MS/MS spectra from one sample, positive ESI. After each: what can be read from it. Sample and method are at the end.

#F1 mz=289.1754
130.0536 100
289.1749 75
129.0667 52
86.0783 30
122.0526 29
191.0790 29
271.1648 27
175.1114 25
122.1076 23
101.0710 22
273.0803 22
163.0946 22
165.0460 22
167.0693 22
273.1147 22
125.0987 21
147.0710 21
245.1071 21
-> Ion formula probably C13H25N2O5+. Eluted at 2.7 min.

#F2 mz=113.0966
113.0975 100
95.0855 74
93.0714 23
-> Ion C7H13O+, likely [M+H]+ of C7H12O; structure open. This scan alone may not settle the call. Estimated probability 0.90. Eluted at 2.7 min.
Chance of each structure for C7H12O [M+H]+: 2-methylcyclohexanone, CC1CCCCC1=O: 0.49; 4-Heptenal, CCC=CCCC=O: 0.04; 5-Methyl-5-hexen-2-one, C=C(C)CCC(C)=O: 0.04; 5-Hepten-2-one, CC=CCCC(C)=O: 0.04; 4-methylcyclohexanone, CC1CCC(=O)CC1: 0.04; not listed: 0.35
Assigned peaks: 95.0855: C7H11+ (loss of H2O); 113.0975: C7H13O+ (precursor)

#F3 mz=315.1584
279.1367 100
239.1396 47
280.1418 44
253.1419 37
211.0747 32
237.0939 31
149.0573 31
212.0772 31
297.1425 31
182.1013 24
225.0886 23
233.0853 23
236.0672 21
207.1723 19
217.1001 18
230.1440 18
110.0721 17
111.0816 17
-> Ion formula probably C19H23O4+. Much of the strong signal is not assigned to this ion. Eluted at 2.8 min.

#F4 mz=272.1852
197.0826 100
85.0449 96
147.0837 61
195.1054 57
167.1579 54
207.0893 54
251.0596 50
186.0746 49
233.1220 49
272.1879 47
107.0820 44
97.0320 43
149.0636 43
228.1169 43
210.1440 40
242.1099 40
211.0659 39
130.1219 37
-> Ion formula probably C14H26NO4+. This scan alone may not settle the call. Much of the strong signal is not assigned to this ion. Eluted at 2.9 min.

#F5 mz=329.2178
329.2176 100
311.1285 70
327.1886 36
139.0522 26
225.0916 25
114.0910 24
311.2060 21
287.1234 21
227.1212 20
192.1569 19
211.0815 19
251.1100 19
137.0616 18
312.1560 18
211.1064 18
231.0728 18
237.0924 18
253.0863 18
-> Composition C15H29N4O4+; not identified further. This scan alone may not settle the call. Much of the strong signal is not assigned to this ion. Eluted at 2.9 min.

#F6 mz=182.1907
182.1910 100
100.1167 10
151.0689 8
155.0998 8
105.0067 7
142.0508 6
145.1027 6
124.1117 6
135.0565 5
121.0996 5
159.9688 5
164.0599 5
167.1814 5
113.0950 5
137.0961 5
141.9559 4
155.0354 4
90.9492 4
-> Ion formula probably C12H24N+. This scan alone may not settle the call. Eluted at 2.9 min.

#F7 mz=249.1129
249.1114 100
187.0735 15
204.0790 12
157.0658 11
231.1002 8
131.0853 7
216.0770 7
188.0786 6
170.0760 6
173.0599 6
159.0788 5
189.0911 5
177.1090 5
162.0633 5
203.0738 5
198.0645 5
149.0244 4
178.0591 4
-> Ion formula probably C14H17O4+. Estimated probability 0.84. Eluted at 2.7 min.
Assigned peaks: 131.0853: C10H11+; 149.0244: C8H5O3+; 157.0658: C11H9O+ (loss of C3H8O3); 159.0788: C11H11O+ (loss of C3H6O3); 173.0599: C11H9O2+ (loss of C3H8O2); 187.0735: C12H11O2+ (loss of C2H6O2); 189.0911: C12H13O2+ (loss of C2H4O2); 231.1002: C14H15O3+ (loss of H2O); 249.1114: C14H17O4+ (precursor)

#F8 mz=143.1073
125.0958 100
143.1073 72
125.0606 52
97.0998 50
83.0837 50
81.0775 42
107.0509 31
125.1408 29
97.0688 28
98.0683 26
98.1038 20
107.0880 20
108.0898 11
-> Ion C8H15O2+, likely [M+H]+ of C8H14O2; structure open. Eluted at 2.8 min.

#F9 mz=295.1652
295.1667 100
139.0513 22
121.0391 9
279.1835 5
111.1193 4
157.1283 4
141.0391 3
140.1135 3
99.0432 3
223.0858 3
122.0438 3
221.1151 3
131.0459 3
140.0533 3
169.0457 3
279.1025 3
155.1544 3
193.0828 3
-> Ion C15H23N2O4+, likely [M+H]+ of C15H22N2O4; structure open. This scan alone may not settle the call. Estimated probability 0.81. Eluted at 2.9 min.
Assigned peaks: 99.0432: C5H7O2+; 121.0391: C6H5N2O+; 131.0459: C4H7N2O3+; 139.0513: C6H7N2O2+; 155.1544: C9H19N2+; 221.1151: C13H17O3+ (loss of C2H6N2O); 295.1667: C15H23N2O4+ (precursor)

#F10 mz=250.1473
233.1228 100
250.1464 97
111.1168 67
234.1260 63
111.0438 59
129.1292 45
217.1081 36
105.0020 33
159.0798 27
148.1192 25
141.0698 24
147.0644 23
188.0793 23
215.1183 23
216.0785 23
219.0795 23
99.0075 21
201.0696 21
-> Ranked ion formulas (unconfirmed): C11H24NO3S+ (score 0.56, explains 48%). The first would be C11H23NO3S as [M+H]+. Under C11H24NO3S+: fragments: 233.1228 C11H21O3S+, 129.1292 C8H17O+, 111.1168 C8H15+, 111.0438 C6H7O2+, 105.0020 C3H5O2S+, 99.0075 C4H3O3+. Mass differences fit NH3 to 233.1228. Eluted at 2.9 min.

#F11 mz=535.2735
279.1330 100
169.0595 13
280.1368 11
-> Ion formula probably C24H40N4NaO8+. Class: Carboxylic acids and derivatives. Estimated probability 0.80. Eluted at 2.8 min.

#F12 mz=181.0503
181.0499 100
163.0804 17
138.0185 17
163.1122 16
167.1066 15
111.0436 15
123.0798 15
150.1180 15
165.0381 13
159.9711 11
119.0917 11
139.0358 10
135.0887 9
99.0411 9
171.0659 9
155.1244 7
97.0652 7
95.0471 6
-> Ion formula probably C9H9O4+. This scan alone may not settle the call. Eluted at 2.9 min.

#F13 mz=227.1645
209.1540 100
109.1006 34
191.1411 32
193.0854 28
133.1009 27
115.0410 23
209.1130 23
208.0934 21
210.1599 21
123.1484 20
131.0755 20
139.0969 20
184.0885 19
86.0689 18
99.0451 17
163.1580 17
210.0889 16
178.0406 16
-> Composition C13H23O3+; not identified further. Much of the strong signal is not assigned to this ion. Eluted at 2.7 min.

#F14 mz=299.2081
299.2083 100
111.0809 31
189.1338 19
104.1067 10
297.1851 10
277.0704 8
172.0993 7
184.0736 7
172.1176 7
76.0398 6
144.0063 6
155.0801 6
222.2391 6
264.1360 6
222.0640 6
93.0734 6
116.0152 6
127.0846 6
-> Low-mass fragments fit 104.1067 C5H14NO+, 76.0398 C2H6NO2+. Eluted at 2.8 min.

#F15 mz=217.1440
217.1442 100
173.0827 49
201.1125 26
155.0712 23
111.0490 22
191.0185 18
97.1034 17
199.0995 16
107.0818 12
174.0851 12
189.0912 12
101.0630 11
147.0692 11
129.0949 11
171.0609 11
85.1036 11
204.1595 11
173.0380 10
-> Mass differences fit C5H8O4 to 85.1036. Eluted at 2.7 min.

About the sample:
Sample origin: Homo sapiens
Acquired on: maXis
Study design: Healthy volunteers wore silver-threaded (X-Static) and non-silver T-shirts in alternating phases over about 11 weeks. Skin swabs from armpits, chest and back, plus shirt swabs, were profiled by LC-MS/MS to see how silver clothing changes skin chemistry and microbiome.
Sample metadata: clinical group: healthy; material: skin swab, armpit; time: Week 10; method: reverse phase C18, positive ESI, Maxis Impact II
Project: Lululemon clothes study
Repository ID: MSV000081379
